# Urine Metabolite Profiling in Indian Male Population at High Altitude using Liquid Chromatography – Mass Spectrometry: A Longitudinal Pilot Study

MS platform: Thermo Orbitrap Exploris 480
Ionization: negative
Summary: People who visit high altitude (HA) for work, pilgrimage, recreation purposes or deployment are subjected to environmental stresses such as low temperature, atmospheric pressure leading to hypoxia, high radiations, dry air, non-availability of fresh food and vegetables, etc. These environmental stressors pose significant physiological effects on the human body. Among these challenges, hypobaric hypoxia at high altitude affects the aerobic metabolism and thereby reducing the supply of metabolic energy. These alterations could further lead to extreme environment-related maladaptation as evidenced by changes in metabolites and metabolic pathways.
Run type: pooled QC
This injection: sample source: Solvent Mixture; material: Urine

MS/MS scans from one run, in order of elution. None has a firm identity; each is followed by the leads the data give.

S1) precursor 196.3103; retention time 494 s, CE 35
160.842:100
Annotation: Likely inorganic or metal-containing ion.

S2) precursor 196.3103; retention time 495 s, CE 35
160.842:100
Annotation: Likely inorganic or metal-containing ion.

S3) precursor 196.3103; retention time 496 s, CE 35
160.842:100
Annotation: Likely inorganic or metal-containing ion.

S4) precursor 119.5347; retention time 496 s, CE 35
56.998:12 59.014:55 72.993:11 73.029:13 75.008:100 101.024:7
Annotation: Unassigned.

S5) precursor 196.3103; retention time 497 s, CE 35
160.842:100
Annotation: Likely inorganic or metal-containing ion.

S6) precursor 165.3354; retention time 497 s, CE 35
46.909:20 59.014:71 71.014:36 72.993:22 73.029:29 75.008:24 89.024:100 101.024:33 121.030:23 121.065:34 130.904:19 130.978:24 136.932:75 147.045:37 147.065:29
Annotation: No annotation.

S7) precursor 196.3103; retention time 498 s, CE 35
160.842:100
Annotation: Likely inorganic or metal-containing ion.

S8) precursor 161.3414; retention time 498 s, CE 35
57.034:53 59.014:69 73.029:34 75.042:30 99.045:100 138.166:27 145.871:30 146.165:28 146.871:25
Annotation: No annotation.
